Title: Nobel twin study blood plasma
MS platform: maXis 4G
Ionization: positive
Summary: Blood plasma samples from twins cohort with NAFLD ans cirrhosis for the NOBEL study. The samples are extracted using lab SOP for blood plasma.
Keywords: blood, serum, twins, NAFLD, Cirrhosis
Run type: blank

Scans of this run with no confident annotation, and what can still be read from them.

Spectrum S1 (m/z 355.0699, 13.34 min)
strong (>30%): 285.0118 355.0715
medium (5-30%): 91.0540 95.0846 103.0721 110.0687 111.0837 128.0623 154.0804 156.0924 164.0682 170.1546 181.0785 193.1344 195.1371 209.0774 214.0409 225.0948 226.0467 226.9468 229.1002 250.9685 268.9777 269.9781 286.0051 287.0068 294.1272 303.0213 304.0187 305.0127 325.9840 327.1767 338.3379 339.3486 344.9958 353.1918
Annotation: Precursor loses C5H8 to 287.0068. Fragments with one fitting formula: 95.0846 C7H11+, 91.0540 C7H7+. No confident formula. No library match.

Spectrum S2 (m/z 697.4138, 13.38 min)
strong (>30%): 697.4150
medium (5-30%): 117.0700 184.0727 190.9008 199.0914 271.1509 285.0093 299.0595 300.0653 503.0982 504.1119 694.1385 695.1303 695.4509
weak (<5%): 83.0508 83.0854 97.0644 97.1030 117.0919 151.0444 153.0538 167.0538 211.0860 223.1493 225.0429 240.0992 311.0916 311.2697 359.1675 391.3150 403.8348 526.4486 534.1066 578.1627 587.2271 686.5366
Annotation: Fragments with one fitting formula: 117.0919 C6H13O2+, 117.0700 C9H9+, 83.0854 C6H11+. No confident formula. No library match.

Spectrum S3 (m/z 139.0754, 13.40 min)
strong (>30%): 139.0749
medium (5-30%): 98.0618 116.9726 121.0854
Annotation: Likely formula C8H10O2 ([M+H]+, ion C8H11O2+).

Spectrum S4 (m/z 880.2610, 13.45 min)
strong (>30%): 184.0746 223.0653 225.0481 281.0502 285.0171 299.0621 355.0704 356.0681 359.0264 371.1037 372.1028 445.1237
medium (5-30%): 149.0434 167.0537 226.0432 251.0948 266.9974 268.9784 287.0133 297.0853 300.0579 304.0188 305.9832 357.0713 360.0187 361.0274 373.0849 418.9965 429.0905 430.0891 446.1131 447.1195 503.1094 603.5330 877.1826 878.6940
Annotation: No confident formula. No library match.

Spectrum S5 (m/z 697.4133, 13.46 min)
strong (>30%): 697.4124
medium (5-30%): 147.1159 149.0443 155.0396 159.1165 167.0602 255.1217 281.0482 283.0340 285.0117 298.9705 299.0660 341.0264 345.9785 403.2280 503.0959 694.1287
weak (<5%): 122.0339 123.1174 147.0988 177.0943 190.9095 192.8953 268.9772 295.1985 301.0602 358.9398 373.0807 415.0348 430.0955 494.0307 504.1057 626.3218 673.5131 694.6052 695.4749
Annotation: Fragments with one fitting formula: 159.1165 C12H15+, 123.1174 C9H15+. No confident formula. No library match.

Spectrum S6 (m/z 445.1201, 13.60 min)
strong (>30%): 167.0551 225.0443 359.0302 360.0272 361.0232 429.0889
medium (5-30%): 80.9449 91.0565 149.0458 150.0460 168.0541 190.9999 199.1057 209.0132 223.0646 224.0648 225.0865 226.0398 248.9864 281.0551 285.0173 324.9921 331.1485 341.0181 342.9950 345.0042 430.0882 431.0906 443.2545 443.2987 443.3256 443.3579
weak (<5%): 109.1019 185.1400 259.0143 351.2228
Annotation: Reads as siloxane background ion.

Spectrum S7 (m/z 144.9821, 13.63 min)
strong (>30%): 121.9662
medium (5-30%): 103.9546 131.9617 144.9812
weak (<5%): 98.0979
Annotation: Probably not a sample metabolite as such: chromium adduct ion, CrC2H7NO3+. A better scan would help confirm this.

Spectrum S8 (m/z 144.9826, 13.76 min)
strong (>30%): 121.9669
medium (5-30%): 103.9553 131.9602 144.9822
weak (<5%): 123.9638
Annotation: Reads as inorganic or metal-containing ion. A better scan would help confirm this.

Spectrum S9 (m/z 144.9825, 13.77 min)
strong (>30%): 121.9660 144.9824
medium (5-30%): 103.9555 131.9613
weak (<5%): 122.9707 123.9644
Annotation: Reads as inorganic or metal-containing ion.

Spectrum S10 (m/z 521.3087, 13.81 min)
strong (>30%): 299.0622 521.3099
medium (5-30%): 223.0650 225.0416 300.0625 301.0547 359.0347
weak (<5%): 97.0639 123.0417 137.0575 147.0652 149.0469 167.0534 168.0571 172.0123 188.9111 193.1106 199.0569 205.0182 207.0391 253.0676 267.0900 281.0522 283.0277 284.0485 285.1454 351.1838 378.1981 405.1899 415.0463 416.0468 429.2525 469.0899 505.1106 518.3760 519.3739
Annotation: Reads as siloxane background ion. A better scan would help confirm this.

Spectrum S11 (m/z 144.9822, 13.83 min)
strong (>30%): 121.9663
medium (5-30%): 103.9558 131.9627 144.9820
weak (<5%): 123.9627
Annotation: Reads as inorganic or metal-containing ion. A better scan would help confirm this.

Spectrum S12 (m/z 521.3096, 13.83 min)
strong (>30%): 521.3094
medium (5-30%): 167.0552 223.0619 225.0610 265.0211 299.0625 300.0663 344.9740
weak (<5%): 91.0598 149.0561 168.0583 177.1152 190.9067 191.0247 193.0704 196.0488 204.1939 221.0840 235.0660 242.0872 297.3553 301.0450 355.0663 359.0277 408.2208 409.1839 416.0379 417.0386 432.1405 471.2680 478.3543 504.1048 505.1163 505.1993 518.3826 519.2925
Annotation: Reads as siloxane background ion. A better scan would help confirm this.

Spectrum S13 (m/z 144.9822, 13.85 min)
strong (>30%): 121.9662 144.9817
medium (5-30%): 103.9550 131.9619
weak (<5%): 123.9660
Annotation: Reads as inorganic or metal-containing ion. A better scan would help confirm this.

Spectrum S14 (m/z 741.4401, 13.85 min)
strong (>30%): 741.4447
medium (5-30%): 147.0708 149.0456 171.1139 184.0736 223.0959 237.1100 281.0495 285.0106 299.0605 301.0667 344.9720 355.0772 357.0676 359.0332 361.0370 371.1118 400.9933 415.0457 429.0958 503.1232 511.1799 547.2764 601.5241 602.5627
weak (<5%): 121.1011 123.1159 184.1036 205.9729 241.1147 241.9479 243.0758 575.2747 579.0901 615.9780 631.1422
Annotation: Fragments with one fitting formula: 121.1011 C9H13+. No confident formula. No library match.

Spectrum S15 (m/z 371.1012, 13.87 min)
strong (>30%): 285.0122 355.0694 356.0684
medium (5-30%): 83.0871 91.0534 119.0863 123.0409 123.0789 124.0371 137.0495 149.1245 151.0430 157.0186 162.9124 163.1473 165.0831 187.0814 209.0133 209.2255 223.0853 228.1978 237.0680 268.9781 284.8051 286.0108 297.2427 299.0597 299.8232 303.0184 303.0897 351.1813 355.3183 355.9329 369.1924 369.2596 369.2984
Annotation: Fragments with one fitting formula: 163.1473 C12H19+, 119.0863 C9H11+, 91.0534 C7H7+. No confident formula. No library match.
